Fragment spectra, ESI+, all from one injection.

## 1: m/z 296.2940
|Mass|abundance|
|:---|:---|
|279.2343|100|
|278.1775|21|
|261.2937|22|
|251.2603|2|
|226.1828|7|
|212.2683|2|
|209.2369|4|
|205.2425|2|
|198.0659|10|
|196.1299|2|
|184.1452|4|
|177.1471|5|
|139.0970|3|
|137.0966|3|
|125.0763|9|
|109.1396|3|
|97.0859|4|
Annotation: Best ion formula, uncertain: C19H38NO+. This scan alone may not settle the call. Much of the strong signal is not assigned to this ion. RT = 30.4 min

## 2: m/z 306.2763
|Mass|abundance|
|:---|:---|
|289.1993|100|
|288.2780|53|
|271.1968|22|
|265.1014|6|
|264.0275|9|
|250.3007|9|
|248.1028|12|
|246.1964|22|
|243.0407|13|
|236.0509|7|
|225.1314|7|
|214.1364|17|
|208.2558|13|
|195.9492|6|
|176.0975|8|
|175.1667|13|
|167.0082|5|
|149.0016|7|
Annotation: Best ion formula, uncertain: C18H37NNaO+. This ion alone may not settle the call. Much of the strong signal is not assigned to this ion. RT = 30.8 min

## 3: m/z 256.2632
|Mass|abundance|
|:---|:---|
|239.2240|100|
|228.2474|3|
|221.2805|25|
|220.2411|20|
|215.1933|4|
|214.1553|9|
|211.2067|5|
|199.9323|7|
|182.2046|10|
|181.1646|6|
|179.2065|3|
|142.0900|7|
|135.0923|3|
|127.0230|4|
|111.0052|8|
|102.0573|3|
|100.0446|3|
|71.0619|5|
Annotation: Composition C16H34NO+; not identified further. RT = 30.7 min

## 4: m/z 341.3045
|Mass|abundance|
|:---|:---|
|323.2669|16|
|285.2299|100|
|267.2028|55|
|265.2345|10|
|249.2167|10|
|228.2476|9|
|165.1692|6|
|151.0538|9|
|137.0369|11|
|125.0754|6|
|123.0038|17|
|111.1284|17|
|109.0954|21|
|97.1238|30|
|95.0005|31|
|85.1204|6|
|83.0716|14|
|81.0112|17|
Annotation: Best ion formula, uncertain: C21H41O3+. This scan alone may not settle the call. Much of the strong signal is not assigned to this ion. RT = 30.6 min

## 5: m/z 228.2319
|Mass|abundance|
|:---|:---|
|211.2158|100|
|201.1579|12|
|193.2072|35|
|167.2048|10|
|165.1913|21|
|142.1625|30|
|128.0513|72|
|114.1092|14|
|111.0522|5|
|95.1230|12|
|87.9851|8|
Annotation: Best ion formula, uncertain: C14H30NO+. Much of the strong signal is not assigned to this ion. RT = 30.7 min

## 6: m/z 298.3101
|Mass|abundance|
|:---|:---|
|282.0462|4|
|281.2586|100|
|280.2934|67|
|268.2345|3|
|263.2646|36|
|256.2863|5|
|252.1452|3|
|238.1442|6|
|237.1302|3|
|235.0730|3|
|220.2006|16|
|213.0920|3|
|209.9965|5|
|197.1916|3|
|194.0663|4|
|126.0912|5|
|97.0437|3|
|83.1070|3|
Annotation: Best ion formula, uncertain: C19H40NO+. Much of the strong signal is not assigned to this ion. RT = 30.5 min

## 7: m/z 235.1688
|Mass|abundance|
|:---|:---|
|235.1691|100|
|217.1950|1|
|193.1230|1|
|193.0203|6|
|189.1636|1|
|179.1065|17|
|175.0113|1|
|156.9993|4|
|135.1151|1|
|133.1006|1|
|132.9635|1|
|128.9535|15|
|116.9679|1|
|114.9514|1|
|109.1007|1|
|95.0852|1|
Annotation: [M+H]+ of C15H22O2; best candidate, uncertain: 3,5-Ditert-butyl-4-hydroxybenzaldehyde, CC(C)(C)c1cc(C=O)cc(C(C)(C)C)c1O. RT = 29.9 min

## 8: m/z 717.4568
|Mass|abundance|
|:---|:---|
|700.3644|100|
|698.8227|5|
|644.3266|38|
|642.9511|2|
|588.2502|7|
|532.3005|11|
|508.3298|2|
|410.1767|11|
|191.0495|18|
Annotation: Best ion formula, uncertain: C42H61N4O6+. This scan alone may not settle the call. Much of the strong signal is not assigned to this ion. RT = 30.5 min

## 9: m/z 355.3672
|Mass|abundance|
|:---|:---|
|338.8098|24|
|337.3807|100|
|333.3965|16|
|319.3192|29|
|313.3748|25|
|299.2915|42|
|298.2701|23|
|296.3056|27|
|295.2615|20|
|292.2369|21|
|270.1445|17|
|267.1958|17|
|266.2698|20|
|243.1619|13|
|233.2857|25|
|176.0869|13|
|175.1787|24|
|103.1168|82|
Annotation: Reads as siloxane background ion. This scan alone may not settle the call. RT = 30.2 min

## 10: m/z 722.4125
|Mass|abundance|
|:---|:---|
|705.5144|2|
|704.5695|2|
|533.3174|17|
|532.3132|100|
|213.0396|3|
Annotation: [M+Na]+ of C42H57N3O6; best candidate, uncertain: Antioxidant TH-1790, Cc1cc(C(C)(C)C)c(O)c(C)c1Cn1c(=O)n(Cc2c(C)cc(C(C)(C)C)c(O)c2C)c(=O)n(Cc2c(C)cc(C(C)(C)C)c(O)c2C)c1=O. Likely class: Benzene and substituted derivatives. This scan alone may not settle the call. RT = 30.6 min.
Possible structures for C42H57N3O6 [M+Na]+ (probability): Antioxidant TH-1790, Cc1cc(C(C)(C)C)c(O)c(C)c1Cn1c(=O)n(Cc2c(C)cc(C(C)(C)C)c(O)c2C)c(=O)n(Cc2c(C)cc(C(C)(C)C)c(O)c2C)c1=O: 53%; CCc1cc(Cn2c(=O)n(Cc3cc(CC)c(O)c(C(C)(C)C)c3)c(=O)n(Cc3cc(CC)c(O)c(C(C)(C)C)c3)c2=O)cc(C(C)(C)C)c1O: 3%; CC(C)c1cc(Cn2c(=O)n(Cc3cc(C(C)C)c(O)c(C(C)C)c3)c(=O)n(Cc3cc(C(C)C)c(O)c(C(C)C)c3)c2=O)cc(C(C)C)c1O: 3%; something else: 41%
Annotated peaks: 532.3132: C30H43N3NaO4+ loss of C12H14O2

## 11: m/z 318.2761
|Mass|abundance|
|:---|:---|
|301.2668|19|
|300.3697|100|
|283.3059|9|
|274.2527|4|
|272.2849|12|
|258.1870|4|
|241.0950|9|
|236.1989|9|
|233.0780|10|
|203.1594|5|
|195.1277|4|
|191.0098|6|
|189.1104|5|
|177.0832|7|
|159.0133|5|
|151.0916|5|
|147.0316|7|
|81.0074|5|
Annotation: Composition C19H37NNaO+; not identified further. This ion alone may not settle the call. Much of the strong signal is not assigned to this ion. RT = 29.9 min

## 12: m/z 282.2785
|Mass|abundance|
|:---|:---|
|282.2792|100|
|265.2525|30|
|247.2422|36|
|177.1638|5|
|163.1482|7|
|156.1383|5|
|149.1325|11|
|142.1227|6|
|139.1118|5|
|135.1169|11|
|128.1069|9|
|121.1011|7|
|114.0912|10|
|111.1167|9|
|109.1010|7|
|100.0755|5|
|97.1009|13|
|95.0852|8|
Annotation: A weak lead: FA 18:1 amide, C18H35NO, [M+H]+. RT = 30.4 min.
Annotated peaks: 282.2792: C18H36NO+ (precursor); 265.2525: C18H33O+ loss of NH3; 247.2422: C18H31+ loss of H2O + NH3; 156.1383: C9H18NO+ loss of C9H18; 149.1325: C11H17+ loss of C7H19NO; 142.1227: C8H16NO+ loss of C10H20; 139.1118: C9H15O+ loss of C9H21N; 135.1169: C10H15+ loss of C8H21NO; 128.1069: C7H14NO+ loss of C11H22; 121.1011: C9H13+ loss of C9H23NO; 114.0912: C6H12NO+ loss of C12H24; 111.1167: C8H15+ loss of C10H21NO; 109.1010: C8H13+ loss of C10H23NO; 100.0755: C5H10NO+ loss of C13H26; 97.1009: C7H13+ loss of C11H23NO; 95.0852: C7H11+ loss of C11H25NO

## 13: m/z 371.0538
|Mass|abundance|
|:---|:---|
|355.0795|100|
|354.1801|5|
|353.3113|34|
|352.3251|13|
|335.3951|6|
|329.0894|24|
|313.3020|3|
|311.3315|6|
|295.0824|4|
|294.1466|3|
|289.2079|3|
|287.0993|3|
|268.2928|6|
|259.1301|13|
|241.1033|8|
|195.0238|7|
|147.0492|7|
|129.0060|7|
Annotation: Reads as metal adduct ion. This scan alone may not settle the call. RT = 30.7 min

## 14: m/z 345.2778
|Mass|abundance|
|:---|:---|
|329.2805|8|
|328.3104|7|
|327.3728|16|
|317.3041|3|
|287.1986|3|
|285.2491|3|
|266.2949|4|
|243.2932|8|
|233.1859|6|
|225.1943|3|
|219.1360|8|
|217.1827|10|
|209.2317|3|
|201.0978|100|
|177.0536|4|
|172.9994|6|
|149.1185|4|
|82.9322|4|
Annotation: Composition C23H37O2+; not identified further. This scan alone may not settle the call. Much of the strong signal is not assigned to this ion. RT = 30.5 min

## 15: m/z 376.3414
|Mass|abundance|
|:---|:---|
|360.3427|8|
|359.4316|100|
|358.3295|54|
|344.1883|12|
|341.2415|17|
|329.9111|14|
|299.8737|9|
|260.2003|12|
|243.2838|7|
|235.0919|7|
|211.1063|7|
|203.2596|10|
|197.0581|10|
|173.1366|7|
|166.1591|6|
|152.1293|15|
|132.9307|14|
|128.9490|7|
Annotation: Best ion formula, uncertain: C21H46NO4+. Much of the strong signal is not assigned to this ion. RT = 30.8 min

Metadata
Organism: Homo sapiens
Acquired on: LTQ Orbitrap Velos
Time: 24 hours
Method: lipidomics, positive mode
Material: Calu-3 2B4 cells
Treatment: mock infection
Study: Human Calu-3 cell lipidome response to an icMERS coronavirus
